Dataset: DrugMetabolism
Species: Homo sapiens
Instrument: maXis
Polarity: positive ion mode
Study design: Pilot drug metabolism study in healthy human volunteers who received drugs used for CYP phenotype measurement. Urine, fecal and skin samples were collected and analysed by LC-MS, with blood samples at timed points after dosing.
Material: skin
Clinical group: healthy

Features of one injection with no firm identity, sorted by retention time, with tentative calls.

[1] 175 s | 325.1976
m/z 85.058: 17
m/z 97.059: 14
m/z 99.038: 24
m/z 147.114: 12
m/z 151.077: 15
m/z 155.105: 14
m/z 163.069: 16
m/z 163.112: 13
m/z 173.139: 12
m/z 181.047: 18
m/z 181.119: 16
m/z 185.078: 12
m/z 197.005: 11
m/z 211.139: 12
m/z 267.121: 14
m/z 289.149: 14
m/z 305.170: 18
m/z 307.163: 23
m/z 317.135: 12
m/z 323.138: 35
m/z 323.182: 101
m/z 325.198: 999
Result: Ion formula probably C16H30NaO5+. A better scan would help confirm this.

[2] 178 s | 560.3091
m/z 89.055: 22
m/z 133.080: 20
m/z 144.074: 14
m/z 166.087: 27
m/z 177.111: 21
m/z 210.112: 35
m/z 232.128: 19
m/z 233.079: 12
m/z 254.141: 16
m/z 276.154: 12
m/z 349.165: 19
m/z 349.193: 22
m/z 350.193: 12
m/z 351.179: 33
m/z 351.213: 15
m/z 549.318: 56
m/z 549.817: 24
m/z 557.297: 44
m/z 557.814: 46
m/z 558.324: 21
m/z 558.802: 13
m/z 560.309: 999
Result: Ion formula probably C27H46NO11+. A better scan would help confirm this.

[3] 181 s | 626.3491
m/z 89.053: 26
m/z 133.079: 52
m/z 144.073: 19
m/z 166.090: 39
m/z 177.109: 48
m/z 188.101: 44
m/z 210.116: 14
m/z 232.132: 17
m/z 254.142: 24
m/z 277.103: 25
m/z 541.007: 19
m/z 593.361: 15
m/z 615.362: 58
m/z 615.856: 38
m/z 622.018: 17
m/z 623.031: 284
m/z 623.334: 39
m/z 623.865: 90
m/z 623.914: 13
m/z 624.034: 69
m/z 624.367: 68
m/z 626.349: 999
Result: Ion formula probably C32H52NO11+. A better scan would help confirm this.

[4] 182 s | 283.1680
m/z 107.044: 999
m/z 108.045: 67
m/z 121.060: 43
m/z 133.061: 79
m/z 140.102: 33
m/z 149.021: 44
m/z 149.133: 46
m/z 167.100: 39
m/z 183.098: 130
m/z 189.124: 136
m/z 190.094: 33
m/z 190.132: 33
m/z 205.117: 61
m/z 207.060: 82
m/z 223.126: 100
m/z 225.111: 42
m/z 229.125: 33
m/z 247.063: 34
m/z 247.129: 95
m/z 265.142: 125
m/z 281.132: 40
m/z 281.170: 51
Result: Ion formula probably C19H23O2+. A better scan would help confirm this. Much of the strong signal is not assigned to this ion.

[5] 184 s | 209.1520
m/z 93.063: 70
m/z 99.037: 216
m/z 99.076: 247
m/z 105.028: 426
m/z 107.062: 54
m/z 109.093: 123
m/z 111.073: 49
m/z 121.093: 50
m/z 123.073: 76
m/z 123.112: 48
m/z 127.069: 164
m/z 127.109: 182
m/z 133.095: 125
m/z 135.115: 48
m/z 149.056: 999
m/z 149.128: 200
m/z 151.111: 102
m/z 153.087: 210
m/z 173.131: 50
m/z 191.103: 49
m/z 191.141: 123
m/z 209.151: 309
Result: Ion formula probably C13H21O2+. A better scan would help confirm this. Much of the strong signal is not assigned to this ion.

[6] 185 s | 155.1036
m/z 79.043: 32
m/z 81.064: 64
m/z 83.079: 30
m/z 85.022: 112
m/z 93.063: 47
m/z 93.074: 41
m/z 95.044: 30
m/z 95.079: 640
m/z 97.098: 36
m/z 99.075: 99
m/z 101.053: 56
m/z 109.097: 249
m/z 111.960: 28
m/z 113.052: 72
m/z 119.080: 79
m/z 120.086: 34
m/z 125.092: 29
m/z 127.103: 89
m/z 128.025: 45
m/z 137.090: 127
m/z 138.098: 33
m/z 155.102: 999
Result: Precursor loses CH2O2 to 109.097. No formula scored well. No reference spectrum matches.

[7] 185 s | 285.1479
m/z 125.095: 71 (C8H13O+)
m/z 156.009: 102
m/z 183.055: 76
m/z 183.101: 108 (C10H15O3+)
m/z 195.081: 102 (C14H11O+)
m/z 207.081: 111 (C15H11O+)
m/z 211.072: 800
m/z 212.081: 177
m/z 213.087: 436
m/z 213.117: 65
m/z 214.089: 86
m/z 221.094: 68 (C16H13O+)
m/z 225.089: 236 (C15H13O2+)
m/z 233.150: 88
m/z 239.110: 123
m/z 240.110: 83
m/z 249.124: 82 (C18H17O+)
m/z 261.104: 62
m/z 266.175: 125
m/z 267.136: 999 (C18H19O2+)
m/z 268.147: 191
m/z 269.177: 71
Result: C18H21O3+; most likely C18H20O3 as [M+H]+. No structure assigned. Estimated probability 0.73.

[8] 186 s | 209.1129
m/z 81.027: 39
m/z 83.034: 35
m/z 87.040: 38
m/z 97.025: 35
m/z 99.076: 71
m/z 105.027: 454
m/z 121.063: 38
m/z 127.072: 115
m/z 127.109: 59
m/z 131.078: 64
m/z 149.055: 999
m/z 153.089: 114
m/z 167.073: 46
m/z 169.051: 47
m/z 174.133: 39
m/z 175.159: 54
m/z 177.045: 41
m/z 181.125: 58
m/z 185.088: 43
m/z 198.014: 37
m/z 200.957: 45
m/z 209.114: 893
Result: Ion formula probably C10H18NaO3+. A better scan would help confirm this.

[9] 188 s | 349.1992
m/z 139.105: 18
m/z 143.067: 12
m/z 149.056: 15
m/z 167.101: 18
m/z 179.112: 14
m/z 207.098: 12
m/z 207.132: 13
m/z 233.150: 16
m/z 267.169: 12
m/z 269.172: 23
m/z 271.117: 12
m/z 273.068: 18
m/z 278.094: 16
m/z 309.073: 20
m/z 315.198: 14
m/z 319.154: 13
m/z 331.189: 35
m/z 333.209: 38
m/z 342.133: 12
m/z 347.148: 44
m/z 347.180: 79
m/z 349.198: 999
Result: Ion formula probably C20H29O5+. A better scan would help confirm this.

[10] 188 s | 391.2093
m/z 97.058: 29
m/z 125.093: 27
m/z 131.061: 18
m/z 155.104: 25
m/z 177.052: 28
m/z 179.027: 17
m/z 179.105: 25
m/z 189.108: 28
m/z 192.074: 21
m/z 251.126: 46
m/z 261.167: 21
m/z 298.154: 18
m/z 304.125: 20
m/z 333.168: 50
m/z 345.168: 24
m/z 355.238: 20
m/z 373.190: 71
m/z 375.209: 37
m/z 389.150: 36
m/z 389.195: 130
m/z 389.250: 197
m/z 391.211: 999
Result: Ion formula probably C20H32NaO6+. A better scan would help confirm this.

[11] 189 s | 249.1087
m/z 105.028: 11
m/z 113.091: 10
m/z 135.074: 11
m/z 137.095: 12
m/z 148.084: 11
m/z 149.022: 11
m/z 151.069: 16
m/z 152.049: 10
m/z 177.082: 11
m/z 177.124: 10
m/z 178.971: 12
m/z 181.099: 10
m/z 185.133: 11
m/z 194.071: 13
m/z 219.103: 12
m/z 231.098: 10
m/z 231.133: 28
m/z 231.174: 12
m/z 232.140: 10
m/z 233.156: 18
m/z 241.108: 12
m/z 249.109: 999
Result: Ion formula C12H18NaO4+; adduct and structure open. Another ion of the same compound would help confirm this.

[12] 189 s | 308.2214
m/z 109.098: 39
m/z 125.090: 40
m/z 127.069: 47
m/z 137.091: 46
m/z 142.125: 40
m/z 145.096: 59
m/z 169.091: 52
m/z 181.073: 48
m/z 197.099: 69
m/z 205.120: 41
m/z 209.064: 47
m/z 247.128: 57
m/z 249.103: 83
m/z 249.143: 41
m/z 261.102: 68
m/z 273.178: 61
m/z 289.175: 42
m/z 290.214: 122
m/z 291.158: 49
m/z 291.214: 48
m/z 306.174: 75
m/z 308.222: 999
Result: Ion formula probably C18H30NO3+. A better scan would help confirm this.

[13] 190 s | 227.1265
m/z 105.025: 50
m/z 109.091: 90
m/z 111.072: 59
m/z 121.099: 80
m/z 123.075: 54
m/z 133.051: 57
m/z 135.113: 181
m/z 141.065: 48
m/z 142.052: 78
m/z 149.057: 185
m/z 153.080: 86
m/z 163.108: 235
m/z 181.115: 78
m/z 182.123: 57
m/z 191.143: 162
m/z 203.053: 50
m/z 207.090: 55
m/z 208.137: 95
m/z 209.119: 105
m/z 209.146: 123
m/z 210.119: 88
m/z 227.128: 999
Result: Ion formula probably C12H19O4+. A better scan would help confirm this.

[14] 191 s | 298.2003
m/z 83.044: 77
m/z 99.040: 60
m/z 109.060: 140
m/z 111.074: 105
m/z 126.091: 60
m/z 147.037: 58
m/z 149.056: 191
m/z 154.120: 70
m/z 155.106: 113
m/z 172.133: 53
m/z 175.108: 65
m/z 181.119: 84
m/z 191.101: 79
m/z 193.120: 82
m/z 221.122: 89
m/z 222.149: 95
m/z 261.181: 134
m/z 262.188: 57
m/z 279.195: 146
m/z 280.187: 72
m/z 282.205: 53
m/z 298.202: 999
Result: Ion formula probably C16H28NO4+. A better scan would help confirm this.

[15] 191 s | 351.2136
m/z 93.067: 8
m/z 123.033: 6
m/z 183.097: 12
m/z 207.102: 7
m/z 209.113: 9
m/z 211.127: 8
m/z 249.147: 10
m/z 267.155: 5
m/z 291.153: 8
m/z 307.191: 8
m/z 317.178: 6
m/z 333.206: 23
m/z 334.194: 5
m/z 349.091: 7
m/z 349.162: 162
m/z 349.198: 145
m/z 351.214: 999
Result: C18H32NaO5+; most likely C18H32O5 as [M+Na]+. No structure assigned.

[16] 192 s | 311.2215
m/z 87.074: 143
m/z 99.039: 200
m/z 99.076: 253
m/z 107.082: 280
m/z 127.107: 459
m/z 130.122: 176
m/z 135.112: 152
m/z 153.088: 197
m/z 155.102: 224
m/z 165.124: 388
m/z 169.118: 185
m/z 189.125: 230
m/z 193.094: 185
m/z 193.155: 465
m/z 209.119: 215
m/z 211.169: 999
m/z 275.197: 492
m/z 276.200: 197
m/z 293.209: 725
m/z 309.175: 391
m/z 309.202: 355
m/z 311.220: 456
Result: Ion formula probably C18H31O4+. Much of the strong signal is not assigned to this ion.

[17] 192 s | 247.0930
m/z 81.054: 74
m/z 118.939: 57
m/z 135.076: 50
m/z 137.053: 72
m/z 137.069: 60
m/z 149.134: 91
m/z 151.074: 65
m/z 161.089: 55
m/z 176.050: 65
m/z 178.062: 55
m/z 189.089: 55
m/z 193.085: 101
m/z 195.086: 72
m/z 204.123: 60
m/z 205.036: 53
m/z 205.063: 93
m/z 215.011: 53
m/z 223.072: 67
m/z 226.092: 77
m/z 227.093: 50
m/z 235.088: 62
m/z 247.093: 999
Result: Ion formula probably C12H16NaO4+. A better scan would help confirm this.

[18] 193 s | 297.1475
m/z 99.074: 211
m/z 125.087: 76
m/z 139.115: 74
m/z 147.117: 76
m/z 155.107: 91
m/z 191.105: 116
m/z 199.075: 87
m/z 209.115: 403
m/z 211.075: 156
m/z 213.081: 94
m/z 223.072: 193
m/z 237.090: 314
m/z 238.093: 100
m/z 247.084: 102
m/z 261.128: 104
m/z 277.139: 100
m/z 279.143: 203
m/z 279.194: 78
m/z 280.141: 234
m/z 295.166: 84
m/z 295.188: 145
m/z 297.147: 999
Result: Ion formula probably C19H21O3+.

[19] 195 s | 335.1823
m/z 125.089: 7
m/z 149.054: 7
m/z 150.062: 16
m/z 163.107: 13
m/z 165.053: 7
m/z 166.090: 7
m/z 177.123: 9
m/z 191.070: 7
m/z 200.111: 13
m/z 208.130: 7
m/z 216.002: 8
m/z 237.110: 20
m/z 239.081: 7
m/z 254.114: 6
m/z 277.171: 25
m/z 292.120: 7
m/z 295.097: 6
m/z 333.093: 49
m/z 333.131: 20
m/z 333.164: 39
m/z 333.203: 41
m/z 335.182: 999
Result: Ion formula probably C17H28NaO5+. Another ion of the same compound would help confirm this.

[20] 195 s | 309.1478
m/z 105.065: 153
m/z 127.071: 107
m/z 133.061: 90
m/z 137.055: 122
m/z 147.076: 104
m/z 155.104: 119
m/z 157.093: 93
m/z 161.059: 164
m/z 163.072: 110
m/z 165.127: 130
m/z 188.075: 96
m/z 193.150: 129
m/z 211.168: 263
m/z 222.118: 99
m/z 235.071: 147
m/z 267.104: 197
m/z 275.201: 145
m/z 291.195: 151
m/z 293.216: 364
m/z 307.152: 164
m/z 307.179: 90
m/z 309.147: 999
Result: Ion formula probably C20H21O3+. A better scan would help confirm this. Much of the strong signal is not assigned to this ion.

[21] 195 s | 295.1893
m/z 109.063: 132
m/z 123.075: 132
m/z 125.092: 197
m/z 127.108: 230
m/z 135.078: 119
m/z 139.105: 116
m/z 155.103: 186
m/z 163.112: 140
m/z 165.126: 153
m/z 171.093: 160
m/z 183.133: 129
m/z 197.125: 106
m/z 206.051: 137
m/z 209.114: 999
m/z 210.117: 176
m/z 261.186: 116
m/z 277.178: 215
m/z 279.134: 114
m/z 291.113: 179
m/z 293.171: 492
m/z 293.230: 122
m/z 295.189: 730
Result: Ion formula C17H27O4+; adduct and structure open. A better scan would help confirm this.

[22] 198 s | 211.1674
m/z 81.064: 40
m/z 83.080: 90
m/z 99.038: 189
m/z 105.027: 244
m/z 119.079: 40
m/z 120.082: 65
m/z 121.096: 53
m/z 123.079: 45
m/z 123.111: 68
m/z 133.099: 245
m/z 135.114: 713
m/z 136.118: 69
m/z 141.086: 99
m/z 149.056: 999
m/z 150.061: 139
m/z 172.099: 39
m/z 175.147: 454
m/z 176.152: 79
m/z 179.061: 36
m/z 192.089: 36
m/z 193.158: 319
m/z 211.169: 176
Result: Ion formula probably C13H23O2+. Much of the strong signal is not assigned to this ion.
